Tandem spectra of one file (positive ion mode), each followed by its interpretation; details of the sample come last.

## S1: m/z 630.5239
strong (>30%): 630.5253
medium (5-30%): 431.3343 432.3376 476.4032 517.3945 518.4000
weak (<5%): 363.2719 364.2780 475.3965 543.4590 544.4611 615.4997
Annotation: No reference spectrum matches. Ranked ion formulas (unconfirmed): C40H72NO2S+ (68% of fragment height). Top candidate: [M+H]+ of C40H71NO2S. Under C40H72NO2S+: main product ions: 543.4590 C36H63OS+, 518.4000 C32H56NO2S+, 475.3965 C31H55OS+. It comes off at 33.9 min.

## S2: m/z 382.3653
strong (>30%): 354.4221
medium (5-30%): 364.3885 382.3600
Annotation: Ion formula C24H48NO2+; adduct and structure open. This scan alone may not settle the call. Much of the strong signal is not assigned to this ion. It comes off at 34.1 min.

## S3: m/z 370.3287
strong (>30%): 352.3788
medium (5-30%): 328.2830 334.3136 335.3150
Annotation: Tentative composition C22H44NO3+. Much of the strong signal is not assigned to this ion. It comes off at 34.2 min.

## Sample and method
Organism or sample type: Homo sapiens
Acquired on: LTQ Orbitrap Velos
Study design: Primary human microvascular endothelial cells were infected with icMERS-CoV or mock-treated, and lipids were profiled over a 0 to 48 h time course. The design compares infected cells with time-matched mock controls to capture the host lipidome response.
Run details: treatment: mock infection; material: primary human microvascular endothelial cells; extract: MPLEx chloroform phase (lipids); time: 12 h; method: lipidomics, positive mode, HSS T3 column, LTQ Orbitrap Velos
Study: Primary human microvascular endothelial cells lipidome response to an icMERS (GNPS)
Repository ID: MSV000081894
